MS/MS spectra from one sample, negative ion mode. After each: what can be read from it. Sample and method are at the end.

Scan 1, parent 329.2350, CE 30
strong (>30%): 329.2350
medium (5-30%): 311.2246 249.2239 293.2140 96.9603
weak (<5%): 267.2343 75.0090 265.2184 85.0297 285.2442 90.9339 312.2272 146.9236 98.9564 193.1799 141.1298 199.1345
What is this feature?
Ion formula C18H33O5-; adduct and structure open. A better scan would help confirm this. Observed at 12.2 min.

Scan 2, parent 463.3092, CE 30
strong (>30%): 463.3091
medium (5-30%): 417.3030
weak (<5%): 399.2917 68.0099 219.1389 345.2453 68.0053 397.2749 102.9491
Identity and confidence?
Tentative composition C27H43O6-. Observed at 12.2 min.

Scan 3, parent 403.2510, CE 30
strong (>30%): 403.2503 [precursor]
medium (5-30%): 289.2184 [C19H29O2-]
weak (<5%): 333.2078 [C20H29O4-] 287.2029 315.1974 [C20H27O3-] 271.2076 [C19H27O-] 290.2234 289.1859
Which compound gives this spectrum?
[M-H]- of C24H36O5; best candidate, uncertain: 12alpha-hydroxy-3,7-diketocholanic acid, CC(CCC(=O)O)C1CCC2C3C(=O)CC4CC(=O)CCC4(C)C3CC(O)C12C. Estimated probability 0.58. Observed at 11.8 min.
Structure candidates for C24H36O5 [M-H]-, most likely first: 12alpha-hydroxy-3,7-diketocholanic acid, CC(CCC(=O)O)C1CCC2C3C(=O)CC4CC(=O)CCC4(C)C3CC(O)C12C, p=58% | CC(CCC(=O)O)C1CCC2C3C(=O)C(O)C4CC(=O)CCC4(C)C3CCC12C, p=5% | not listed, p=37%

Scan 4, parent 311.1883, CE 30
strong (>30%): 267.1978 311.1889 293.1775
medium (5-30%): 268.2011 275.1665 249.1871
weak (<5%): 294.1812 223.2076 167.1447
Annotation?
Losses from the precursor: H2O to 293.1775, CO2 to 267.1978. No formula scored well. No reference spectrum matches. Observed at 12.2 min.

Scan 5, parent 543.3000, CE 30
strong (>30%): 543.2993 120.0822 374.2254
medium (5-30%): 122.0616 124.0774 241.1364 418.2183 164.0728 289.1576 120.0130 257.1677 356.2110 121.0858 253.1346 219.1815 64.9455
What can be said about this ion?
Tentative composition C28H47O8S-. This ion alone may not settle the call. Observed at 12.1 min.

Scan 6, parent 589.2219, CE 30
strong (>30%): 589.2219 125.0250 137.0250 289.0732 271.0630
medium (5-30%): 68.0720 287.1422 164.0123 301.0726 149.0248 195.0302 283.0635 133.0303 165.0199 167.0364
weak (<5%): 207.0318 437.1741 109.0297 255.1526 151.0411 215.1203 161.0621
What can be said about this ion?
No formula scored well. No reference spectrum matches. Observed at 12.2 min.

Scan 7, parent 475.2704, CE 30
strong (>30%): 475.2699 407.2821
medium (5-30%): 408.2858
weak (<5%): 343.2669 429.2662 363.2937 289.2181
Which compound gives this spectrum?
Ion formula C25H40NaO7-; adduct and structure open. This ion alone may not settle the call. Observed at 12.2 min.

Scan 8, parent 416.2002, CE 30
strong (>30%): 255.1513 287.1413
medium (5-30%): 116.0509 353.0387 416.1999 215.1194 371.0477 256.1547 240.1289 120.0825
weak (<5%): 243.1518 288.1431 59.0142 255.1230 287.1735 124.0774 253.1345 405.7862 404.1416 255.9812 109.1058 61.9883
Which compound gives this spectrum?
Ion C25H26N3O3-, likely [M-H]- of C25H27N3O3; structure open. Observed at 12.3 min.

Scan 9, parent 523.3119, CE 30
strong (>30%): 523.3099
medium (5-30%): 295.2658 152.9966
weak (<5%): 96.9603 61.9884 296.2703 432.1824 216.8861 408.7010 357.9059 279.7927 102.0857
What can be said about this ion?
Tentative composition C29H47O6S-. A better scan would help confirm this. Observed at 12.3 min.

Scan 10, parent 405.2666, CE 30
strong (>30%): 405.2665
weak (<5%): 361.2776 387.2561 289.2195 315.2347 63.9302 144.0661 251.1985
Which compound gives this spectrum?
Ion formula C24H37O5-; adduct and structure open. A better scan would help confirm this. Observed at 12.3 min.

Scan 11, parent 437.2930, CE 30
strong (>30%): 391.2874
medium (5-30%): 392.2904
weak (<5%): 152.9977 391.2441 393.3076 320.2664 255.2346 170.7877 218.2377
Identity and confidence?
Ion formula C25H41O6-; adduct and structure open. A better scan would help confirm this. Observed at 12.2 min.

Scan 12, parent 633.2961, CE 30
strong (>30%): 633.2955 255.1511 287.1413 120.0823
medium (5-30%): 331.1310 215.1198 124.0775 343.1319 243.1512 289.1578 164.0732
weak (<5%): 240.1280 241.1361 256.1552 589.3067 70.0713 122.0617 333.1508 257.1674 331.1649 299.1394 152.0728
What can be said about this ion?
Formula candidates: C32H46N2O9P- 0.09. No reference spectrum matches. Observed at 11.9 min.

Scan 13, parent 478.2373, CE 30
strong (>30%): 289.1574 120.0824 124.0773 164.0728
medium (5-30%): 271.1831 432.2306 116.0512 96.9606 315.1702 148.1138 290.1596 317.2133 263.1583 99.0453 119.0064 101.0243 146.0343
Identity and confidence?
Losses from the precursor: CH2O2 to 432.2306. No formula scored well. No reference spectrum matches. Observed at 12.0 min.

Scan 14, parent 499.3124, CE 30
strong (>30%): 499.3128 [precursor]
medium (5-30%): 96.9604 [HO4S-] 61.9886
weak (<5%): 347.8677 290.0349 193.0639 414.9983 223.1605
Annotation?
Ion formula C27H47O6S-; adduct and structure open. A better scan would help confirm this. Estimated probability 0.92. Observed at 12.1 min.

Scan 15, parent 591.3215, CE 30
strong (>30%): 591.3215 [precursor] 257.1670 124.0775 [C7H10NO-] 120.0820 [C8H10N-]
medium (5-30%): 466.2368 [C28H34O6-•] 289.1570 253.1730 245.1675 134.0977 [C9H12N-] 422.2455 [C25H32N3O3-] 143.0764 297.1645 [C23H21-] 166.0884 [C9H12NO2-] 57.0583 184.0037 55.9925
What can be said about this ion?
Ion C33H43N4O6-, likely [M-H]- of C33H44N4O6; structure open. Likely class: Tetrapyrroles and derivatives. Estimated probability 0.97. Observed at 12.3 min.
Structure candidates for C33H44N4O6 [M-H]-, most likely first: Urobilinogen, CCC1=C(C)C(Cc2[nH]c(Cc3[nH]c(CC4NC(=O)C(C)=C4CC)c(C)c3CCC(=O)O)c(CCC(=O)O)c2C)NC1=O, p=43% | CCC1=C(C)C(Cc2[nH]c(Cc3[nH]c(CC4NC(=O)C(CC)=C4C)c(C)c3CCC(=O)O)c(CCC(=O)O)c2C)NC1=O, p=6% | not listed, p=51%

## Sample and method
Instrument: Thermo Scientific Q Exactive Plus
